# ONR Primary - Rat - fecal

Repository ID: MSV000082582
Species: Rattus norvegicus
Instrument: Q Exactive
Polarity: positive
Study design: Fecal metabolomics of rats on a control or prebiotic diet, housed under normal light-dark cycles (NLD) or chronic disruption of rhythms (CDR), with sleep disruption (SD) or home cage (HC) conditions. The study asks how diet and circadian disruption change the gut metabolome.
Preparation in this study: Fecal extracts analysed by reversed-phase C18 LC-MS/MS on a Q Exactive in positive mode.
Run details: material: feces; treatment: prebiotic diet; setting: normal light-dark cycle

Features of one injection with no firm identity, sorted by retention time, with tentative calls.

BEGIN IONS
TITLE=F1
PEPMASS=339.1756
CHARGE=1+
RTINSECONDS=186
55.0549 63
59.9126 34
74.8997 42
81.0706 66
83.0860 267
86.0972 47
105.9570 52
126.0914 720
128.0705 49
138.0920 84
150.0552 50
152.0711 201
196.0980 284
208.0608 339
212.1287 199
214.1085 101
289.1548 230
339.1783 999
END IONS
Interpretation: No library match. Formula: undetermined. By mass alone: 152.0711 C8H10NO2+, 138.0920 C8H12NO+, 128.0705 C6H10NO2+, 126.0914 C7H12NO+, 83.0860 C6H11+, 81.0706 C6H9+, 55.0549 C4H7+.

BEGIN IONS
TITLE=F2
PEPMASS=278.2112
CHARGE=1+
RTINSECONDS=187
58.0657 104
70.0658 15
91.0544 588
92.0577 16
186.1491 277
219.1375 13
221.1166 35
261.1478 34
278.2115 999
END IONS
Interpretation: Ion C17H28NO2+, likely [M]+ of C17H28NO2; structure open. Likely class: Benzene and substituted derivatives. (p = 0.90).
Peak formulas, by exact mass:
58.0657: C3H8N+
91.0544: C7H7+ (C10H21NO2 lost)
186.1491: C10H20NO2+ (C7H8 lost)
278.2115: C17H28NO2+ precursor
Chance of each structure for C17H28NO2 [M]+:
C[N+](C)(CCCCCCCC(=O)O)Cc1ccccc1 (in silico): 0.24
other: 0.76

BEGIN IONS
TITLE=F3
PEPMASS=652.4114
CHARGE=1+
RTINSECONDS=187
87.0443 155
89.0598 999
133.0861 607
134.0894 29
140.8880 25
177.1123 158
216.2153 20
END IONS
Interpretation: [M+NH4]+ of C28H58O15, probably HO-PEG14-OH, OCCOCCOCCOCCOCCOCCOCCOCCOCCOCCOCCOCCOCCOCCO. Likely class: Organooxygen compounds. (p = 0.86).
Peak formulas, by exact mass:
87.0443: C4H7O2+
89.0598: C4H9O2+
133.0861: C6H13O3+
177.1123: C8H17O4+
Chance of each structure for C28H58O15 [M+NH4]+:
HO-PEG14-OH, OCCOCCOCCOCCOCCOCCOCCOCCOCCOCCOCCOCCOCCOCCO: 0.86
other: 0.14

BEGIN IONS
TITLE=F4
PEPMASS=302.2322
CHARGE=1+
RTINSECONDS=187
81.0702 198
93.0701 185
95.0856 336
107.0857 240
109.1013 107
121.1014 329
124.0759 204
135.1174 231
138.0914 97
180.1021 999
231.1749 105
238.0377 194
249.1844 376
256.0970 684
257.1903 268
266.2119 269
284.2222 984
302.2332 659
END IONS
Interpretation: Best ion formula, uncertain: C16H32NO4+. (p = 0.78).
Peak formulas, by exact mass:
81.0702: C6H9+
93.0701: C7H9+
95.0856: C7H11+
107.0857: C8H11+ (C8H21NO4 lost)
109.1013: C8H13+ (C8H19NO4 lost)
121.1014: C9H13+ (C7H19NO4 lost)
124.0759: C7H10NO+ (C9H22O3 lost)
135.1174: C10H15+ (C6H17NO4 lost)
138.0914: C8H12NO+ (C8H20O3 lost)
231.1749: C16H23O+ (H9NO3 lost)
249.1844: C16H25O2+ (2 H2O + NH3 lost)
266.2119: C16H28NO2+ (2 H2O lost)
284.2222: C16H30NO3+ (H2O lost)
302.2332: C16H32NO4+ precursor

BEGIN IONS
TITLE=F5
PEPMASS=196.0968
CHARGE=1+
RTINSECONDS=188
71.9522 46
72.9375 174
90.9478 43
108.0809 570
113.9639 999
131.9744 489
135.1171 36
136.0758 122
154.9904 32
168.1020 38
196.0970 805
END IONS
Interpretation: Best ion formula, uncertain: C10H14NO3+. Much of the strong signal is not assigned to this ion.

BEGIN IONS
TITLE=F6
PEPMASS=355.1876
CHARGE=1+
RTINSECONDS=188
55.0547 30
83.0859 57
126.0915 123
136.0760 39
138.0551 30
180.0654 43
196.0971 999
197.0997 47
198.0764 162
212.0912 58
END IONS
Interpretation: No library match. Ranked ion formulas (unconfirmed): C17H27N2O6+ (92% of fragment height). By mass alone: 126.0915 C7H12NO+, 83.0859 C6H11+.

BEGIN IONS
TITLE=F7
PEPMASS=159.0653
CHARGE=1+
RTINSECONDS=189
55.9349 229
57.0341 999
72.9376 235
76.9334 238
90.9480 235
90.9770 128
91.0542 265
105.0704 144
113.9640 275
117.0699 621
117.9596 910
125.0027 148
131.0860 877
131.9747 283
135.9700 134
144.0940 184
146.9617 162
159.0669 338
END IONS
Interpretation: Best ion formula, uncertain: C7H11O4+. A better scan would help confirm this.

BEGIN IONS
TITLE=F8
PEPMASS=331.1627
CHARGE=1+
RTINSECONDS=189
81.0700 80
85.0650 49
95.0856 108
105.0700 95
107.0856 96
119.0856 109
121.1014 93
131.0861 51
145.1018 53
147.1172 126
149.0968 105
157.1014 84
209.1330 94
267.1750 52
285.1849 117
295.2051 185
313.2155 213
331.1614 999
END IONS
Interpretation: Ion C16H24N2NaO4+, likely [M+Na]+ of C16H24N2O4; structure open. A better scan would help confirm this. (p = 0.71).
Peak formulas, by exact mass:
81.0700: C6H9+
85.0650: C5H9O+
95.0856: C7H11+
105.0700: C8H9+
107.0856: C8H11+
119.0856: C9H11+
121.1014: C9H13+
131.0861: C10H11+
145.1018: C11H13+ (C5H11N2NaO4 lost)
147.1172: C11H15+ (C5H9N2NaO4 lost)
149.0968: C10H13O+ (C6H11N2NaO3 lost)
157.1014: C12H13+ (C4H11N2NaO4 lost)
331.1614: C16H24N2NaO4+ precursor

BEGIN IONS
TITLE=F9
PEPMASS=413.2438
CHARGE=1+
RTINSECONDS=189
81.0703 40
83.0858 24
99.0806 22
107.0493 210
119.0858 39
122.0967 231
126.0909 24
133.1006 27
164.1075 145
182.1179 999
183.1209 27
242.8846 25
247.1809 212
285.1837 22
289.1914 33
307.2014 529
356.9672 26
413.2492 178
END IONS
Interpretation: Best ion formula, uncertain: C24H33N2O4+. (p = 0.79).
Peak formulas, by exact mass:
81.0703: C6H9+
107.0493: C7H7O+
122.0967: C8H12N+
164.1075: C10H14NO+
182.1179: C10H16NO2+
247.1809: C15H23N2O+ (C9H10O3 lost)
307.2014: C17H27N2O3+ (C7H6O lost)

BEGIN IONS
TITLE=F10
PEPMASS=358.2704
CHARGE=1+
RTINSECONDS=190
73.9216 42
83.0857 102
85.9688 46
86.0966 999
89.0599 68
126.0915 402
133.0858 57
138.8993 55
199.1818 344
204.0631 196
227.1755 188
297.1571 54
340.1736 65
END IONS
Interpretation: Ion C18H36N3O4+, likely [M+H]+ of C18H35N3O4; structure open. (p = 0.97).
Peak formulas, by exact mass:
83.0857: C6H11+
86.0966: C5H12N+
126.0915: C7H12NO+
227.1755: C12H23N2O2+ (C6H13NO2 lost)
Chance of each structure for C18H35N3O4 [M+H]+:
Leu-leu-leu, CC(C)CC(N)C(=O)NC(CC(C)C)C(=O)NC(CC(C)C)C(=O)O: 0.17
other: 0.83

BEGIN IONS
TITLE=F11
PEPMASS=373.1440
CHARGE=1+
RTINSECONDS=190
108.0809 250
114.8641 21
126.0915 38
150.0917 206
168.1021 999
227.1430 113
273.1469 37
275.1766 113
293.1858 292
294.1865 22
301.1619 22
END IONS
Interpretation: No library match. Ranked ion formulas (unconfirmed): C18H27Cl2N2O2+ (74% of fragment height). By mass alone: 150.0917 C9H12NO+, 108.0809 C7H10N+.

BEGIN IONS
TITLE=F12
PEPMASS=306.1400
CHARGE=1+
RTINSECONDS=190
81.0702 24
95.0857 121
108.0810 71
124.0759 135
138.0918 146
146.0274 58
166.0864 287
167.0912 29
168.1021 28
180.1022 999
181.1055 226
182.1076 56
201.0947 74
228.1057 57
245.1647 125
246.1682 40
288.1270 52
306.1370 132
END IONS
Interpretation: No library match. Formula: undetermined. By mass alone: 95.0857 C7H11+.

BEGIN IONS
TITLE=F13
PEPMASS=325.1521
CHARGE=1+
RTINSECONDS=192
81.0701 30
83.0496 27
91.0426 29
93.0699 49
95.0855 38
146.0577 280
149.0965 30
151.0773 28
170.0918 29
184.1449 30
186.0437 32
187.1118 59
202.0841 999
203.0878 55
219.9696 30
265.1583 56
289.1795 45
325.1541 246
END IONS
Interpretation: Best ion formula, uncertain: C17H22N2NaO3+. A better scan would help confirm this. (p = 0.73).
Peak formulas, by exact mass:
93.0699: C7H9+
146.0577: C7H9NNaO+ (C10H13NO2 lost)
187.1118: C13H15O+ (C4H7N2NaO2 lost)
202.0841: C10H13NNaO2+ (C7H9NO lost)
325.1541: C17H22N2NaO3+ precursor

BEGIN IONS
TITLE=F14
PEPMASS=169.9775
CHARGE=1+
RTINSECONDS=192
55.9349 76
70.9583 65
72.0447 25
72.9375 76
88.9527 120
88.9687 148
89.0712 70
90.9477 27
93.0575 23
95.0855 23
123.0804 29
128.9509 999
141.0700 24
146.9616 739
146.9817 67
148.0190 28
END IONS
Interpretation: Reads as inorganic or metal-containing ion. (p = 0.80)

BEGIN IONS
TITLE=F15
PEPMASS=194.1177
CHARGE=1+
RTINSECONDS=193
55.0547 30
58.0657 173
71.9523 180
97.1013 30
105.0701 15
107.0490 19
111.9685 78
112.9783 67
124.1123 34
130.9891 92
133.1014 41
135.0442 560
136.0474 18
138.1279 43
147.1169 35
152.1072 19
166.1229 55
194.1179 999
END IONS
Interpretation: Ion C11H16NO2+, likely [M]+ of C11H16NO2; structure open. (p = 0.78).
Peak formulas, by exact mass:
55.0547: C4H7+ (C7H9NO2 lost)
58.0657: C3H8N+ (C8H8O2 lost)
97.1013: C7H13+ (C4H3NO2 lost)
124.1123: C8H14N+ (C3H2O2 lost)
133.1014: C10H13+ (CH3NO2 lost)
135.0442: C8H7O2+ (C3H9N lost)
138.1279: C9H16N+ (C2O2 lost)
166.1229: C10H16NO+ (CO lost)
194.1179: C11H16NO2+ precursor
Chance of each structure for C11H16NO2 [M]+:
(4-carboxyphenyl)methyl-trimethylazanium, C[N+](C)(C)Cc1ccc(C(=O)O)cc1: 0.48
(3-carboxyphenyl)methyl-trimethylazanium, C[N+](C)(C)Cc1cccc(C(=O)O)c1: 0.03
other: 0.49

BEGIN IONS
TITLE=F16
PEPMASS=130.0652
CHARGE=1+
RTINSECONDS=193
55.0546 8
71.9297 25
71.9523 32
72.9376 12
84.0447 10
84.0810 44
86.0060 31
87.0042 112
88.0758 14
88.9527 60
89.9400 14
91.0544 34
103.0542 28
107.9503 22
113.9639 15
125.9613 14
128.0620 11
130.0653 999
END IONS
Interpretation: Best ion formula, uncertain: C9H8N+. This spectrum alone may not be enough to confirm it.

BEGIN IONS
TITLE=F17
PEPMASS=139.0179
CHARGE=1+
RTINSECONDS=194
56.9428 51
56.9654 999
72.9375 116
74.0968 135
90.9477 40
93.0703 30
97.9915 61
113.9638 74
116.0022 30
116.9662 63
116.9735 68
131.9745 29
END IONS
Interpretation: Reads as inorganic or metal-containing ion. (p = 0.80)

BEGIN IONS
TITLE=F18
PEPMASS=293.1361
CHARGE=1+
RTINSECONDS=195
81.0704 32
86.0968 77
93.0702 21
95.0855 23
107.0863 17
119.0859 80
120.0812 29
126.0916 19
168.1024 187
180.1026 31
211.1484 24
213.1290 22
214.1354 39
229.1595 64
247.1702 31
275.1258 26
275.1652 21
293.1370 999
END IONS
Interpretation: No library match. Formula: undetermined. Mass differences fit H2O to 275.1258. By mass alone: 168.1024 C9H14NO2+, 126.0916 C7H12NO+, 120.0812 C8H10N+, 119.0859 C9H11+, 107.0863 C8H11+, 95.0855 C7H11+, 93.0702 C7H9+, 86.0968 C5H12N+, 81.0704 C6H9+.

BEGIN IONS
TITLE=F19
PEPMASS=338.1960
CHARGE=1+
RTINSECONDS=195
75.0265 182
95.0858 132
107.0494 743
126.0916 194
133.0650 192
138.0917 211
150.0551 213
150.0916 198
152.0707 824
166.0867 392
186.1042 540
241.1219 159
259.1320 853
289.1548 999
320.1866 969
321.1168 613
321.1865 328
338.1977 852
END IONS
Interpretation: Best ion formula, uncertain: C18H28NO5+. (p = 0.79).
Peak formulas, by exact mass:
95.0858: C7H11+
107.0494: C7H7O+
126.0916: C7H12NO+
133.0650: C9H9O+
138.0917: C8H12NO+
150.0551: C8H8NO2+ (C10H20O3 lost)
150.0916: C9H12NO+ (C9H16O4 lost)
152.0707: C8H10NO2+ (C10H18O3 lost)
166.0867: C9H12NO2+ (C9H16O3 lost)
186.1042: C13H14O+•
241.1219: C16H17O2+ (C2H11NO3 lost)
320.1866: C18H26NO4+ (H2O lost)
338.1977: C18H28NO5+ precursor

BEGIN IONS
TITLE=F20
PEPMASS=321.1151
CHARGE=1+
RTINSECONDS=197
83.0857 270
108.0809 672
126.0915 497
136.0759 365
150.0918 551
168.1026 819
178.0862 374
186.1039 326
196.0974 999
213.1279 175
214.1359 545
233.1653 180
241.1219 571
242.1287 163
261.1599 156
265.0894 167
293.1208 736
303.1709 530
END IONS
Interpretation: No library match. Formula: undetermined. Mass differences fit CO to 293.1208. By mass alone: 108.0809 C7H10N+, 83.0857 C6H11+.

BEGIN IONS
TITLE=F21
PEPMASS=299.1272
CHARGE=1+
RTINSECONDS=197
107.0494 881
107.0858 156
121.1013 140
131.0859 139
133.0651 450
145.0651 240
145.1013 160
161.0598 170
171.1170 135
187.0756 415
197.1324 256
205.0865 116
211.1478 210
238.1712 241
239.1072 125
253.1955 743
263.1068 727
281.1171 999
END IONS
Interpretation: Tentatively Enterolactone, O=C1OCC(Cc2cccc(O)c2)C1Cc1cccc(O)c1 or a related isomer (C18H18O4, [M+H]+). Likely class: Furanoid lignans. (p = 0.65).
Peak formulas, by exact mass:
107.0494: C7H7O+ (C11H12O3 lost)
107.0858: C8H11+ (C10H8O4 lost)
121.1013: C9H13+ (C9H6O4 lost)
131.0859: C10H11+ (C8H8O4 lost)
133.0651: C9H9O+ (C9H10O3 lost)
145.0651: C10H9O+ (C8H10O3 lost)
145.1013: C11H13+ (C7H6O4 lost)
161.0598: C10H9O2+ (C8H10O2 lost)
171.1170: C13H15+ (C5H4O4 lost)
187.0756: C12H11O2+ (C6H8O2 lost)
197.1324: C15H17+ (C3H2O4 lost)
205.0865: C12H13O3+ (C6H6O lost)
211.1478: C16H19+ (C2O4 lost)
239.1072: C16H15O2+ (C2H4O2 lost)
263.1068: C18H15O2+ (2 H2O lost)
281.1171: C18H17O3+ (H2O lost)
Chance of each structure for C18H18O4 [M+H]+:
Enterolactone, O=C1OCC(Cc2cccc(O)c2)C1Cc1cccc(O)c1: 0.31
4,5-bis[(3-hydroxyphenyl)methyl]oxolan-3-one, O=C1COC(Cc2cccc(O)c2)C1Cc1cccc(O)c1: 0.03
other: 0.66

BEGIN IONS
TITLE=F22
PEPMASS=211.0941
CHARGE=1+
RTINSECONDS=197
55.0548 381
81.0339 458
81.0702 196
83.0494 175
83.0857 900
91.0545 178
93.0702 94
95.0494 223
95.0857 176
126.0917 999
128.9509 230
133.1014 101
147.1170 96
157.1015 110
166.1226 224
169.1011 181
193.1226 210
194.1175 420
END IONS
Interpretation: Best ion formula, uncertain: C9H16NaO4+. (p = 0.76).
Peak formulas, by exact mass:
55.0548: C4H7+ (C5H9NaO4 lost)
81.0339: C5H5O+ (C4H11NaO3 lost)
81.0702: C6H9+ (C3H7NaO4 lost)
83.0494: C5H7O+ (C4H9NaO3 lost)
83.0857: C6H11+ (C3H5NaO4 lost)
91.0545: C7H7+ (C2H9NaO4 lost)
93.0702: C7H9+ (C2H7NaO4 lost)
95.0494: C6H7O+ (C3H9NaO3 lost)
95.0857: C7H11+ (C2H5NaO4 lost)

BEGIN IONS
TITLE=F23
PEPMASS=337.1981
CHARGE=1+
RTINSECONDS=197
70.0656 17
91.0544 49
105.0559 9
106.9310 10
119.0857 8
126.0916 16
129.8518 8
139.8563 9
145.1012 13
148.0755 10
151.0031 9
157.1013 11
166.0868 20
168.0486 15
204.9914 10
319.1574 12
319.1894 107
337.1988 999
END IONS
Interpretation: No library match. Formula: undetermined. By mass alone: 157.1013 C12H13+, 145.1012 C11H13+, 126.0916 C7H12NO+, 119.0857 C9H11+, 91.0544 C7H7+, 70.0656 C4H8N+.

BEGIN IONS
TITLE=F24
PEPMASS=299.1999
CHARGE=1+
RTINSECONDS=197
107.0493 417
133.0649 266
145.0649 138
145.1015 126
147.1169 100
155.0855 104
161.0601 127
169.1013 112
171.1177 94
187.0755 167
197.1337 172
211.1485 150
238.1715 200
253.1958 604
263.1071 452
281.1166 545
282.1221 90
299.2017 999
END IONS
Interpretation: Best ion formula, uncertain: C20H27O2+. (p = 0.50).
Peak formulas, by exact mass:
107.0493: C7H7O+ (C13H20O lost)
133.0649: C9H9O+ (C11H18O lost)
145.0649: C10H9O+ (C10H18O lost)
145.1015: C11H13+ (C9H14O2 lost)
147.1169: C11H15+ (C9H12O2 lost)
155.0855: C12H11+ (C8H16O2 lost)
161.0601: C10H9O2+ (C10H18 lost)
169.1013: C13H13+ (C7H14O2 lost)
171.1177: C13H15+ (C7H12O2 lost)
187.0755: C12H11O2+ (C8H16 lost)
197.1337: C15H17+ (C5H10O2 lost)
211.1485: C16H19+ (C4H8O2 lost)
238.1715: C18H22+•
253.1958: C19H25+ (CH2O2 lost)
299.2017: C20H27O2+ precursor

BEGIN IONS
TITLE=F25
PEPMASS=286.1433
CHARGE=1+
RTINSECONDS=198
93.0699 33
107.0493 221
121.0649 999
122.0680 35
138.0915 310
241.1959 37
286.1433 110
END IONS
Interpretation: [M+H]+ of C17H19NO3, probably 3-(4-hydroxyphenyl)-N-[2-(4-hydroxyphenyl)ethyl]propanamide, O=C(CCc1ccc(O)cc1)NCCc1ccc(O)cc1. (p = 0.72).
Peak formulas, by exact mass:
107.0493: C7H7O+ hydroxybenzyl
121.0649: C8H9O+ (C9H11NO2 lost)
138.0915: C8H12NO+ (C9H8O2 lost)
286.1433: C17H20NO3+ precursor
Chance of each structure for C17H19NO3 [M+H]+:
3-(4-hydroxyphenyl)-N-[2-(4-hydroxyphenyl)ethyl]propanamide, O=C(CCc1ccc(O)cc1)NCCc1ccc(O)cc1: 0.72
other: 0.28
